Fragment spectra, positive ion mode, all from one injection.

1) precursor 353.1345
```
	192.1221: 47
	193.1251: 41
	289.1162: 50
	291.1318: 36
	293.1116: 42 [C14H17N2O5+]
	307.0899: 74
	307.1267: 103 [C15H19N2O5+]
	308.1121: 53 [C15H18NO6+]
	317.1102: 67
	335.0840: 102
	335.1215: 352 [C16H19N2O6+]
	335.1584: 39
	336.1052: 61
	353.1319: 1000 [precursor]
```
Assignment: Ion formula probably C16H21N2O7+. A better scan would help confirm this. Elutes at 1.5 min.

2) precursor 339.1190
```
	261.0858: 41 [C13H13N2O4+]
	275.1044: 71
	277.1176: 50 [C14H17N2O4+]
	279.0993: 63
	293.1129: 170 [C14H17N2O5+]
	294.0969: 55 [C14H16NO6+]
	295.1287: 37 [C14H19N2O5+]
	303.0954: 88 [C15H15N2O5+]
	311.1250: 37
	321.0698: 37
	321.1067: 467 [C15H17N2O6+]
	321.1429: 173
	322.0926: 70
	339.1169: 1000 [precursor]
```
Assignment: C15H19N2O7+; most likely C15H18N2O7 as [M+H]+. No structure assigned. Elutes at 1.6 min.

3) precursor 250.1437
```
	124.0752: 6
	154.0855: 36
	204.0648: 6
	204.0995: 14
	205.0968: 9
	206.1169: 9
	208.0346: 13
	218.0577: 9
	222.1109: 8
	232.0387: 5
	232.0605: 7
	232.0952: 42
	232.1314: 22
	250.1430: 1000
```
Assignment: Composition C14H20NO3+; not identified further. A better scan would help confirm this. Elutes at 1.7 min.

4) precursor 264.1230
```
	190.0847: 14 [C11H12NO2+]
	218.0798: 17 [C12H12NO3+]
	218.1166: 61 [C13H16NO2+]
	220.1327: 16 [C13H18NO2+]
	228.1003: 18 [C14H14NO2+]
	236.0900: 11 [C12H14NO4+]
	246.0782: 21
	246.1115: 269 [C14H16NO3+]
	246.1489: 15
	264.1216: 1000 [precursor]
```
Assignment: C14H18NO4+; most likely C14H17NO4 as [M+H]+. No structure assigned. Elutes at 1.8 min.

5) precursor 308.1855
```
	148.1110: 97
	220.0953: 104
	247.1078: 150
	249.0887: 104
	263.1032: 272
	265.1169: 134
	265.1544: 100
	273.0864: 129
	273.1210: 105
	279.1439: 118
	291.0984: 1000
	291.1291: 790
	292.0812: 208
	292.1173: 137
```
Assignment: Likely metal adduct ion. Elutes at 1.8 min.

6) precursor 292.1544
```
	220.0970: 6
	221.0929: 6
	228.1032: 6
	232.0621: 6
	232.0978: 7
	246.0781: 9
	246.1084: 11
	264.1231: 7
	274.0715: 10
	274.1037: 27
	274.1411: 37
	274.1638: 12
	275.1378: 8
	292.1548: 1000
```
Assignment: Ion formula probably C16H22NO4+. A better scan would help confirm this. Elutes at 1.9 min.

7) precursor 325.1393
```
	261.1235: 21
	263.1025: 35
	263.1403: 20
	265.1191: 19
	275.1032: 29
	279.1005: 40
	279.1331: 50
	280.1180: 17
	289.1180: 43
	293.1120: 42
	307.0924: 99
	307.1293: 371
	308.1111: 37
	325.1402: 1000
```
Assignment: Mass differences fit NH3 to 308.1111, CH4O to 293.1120, 2 H2O to 289.1180, CH2O2 to 279.1331. Formula candidates: C16H25N2OS2+, score 0.09. Elutes at 1.9 min.

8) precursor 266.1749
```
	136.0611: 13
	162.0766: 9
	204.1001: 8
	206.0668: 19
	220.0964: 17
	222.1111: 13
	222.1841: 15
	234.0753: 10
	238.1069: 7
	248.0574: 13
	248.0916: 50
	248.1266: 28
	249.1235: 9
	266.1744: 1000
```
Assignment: Ion formula probably C15H24NO3+. A better scan would help confirm this. Elutes at 1.9 min.

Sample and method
Source given for the study: environmental samples
MS platform: LTQ Orbitrap Elite
Method: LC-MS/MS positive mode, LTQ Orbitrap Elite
Setting: surf zone
Extract: PPL solid-phase extraction
Latitude and longitude as deposited: 32.87 N, 117.26 W
Material: seawater or river water
Data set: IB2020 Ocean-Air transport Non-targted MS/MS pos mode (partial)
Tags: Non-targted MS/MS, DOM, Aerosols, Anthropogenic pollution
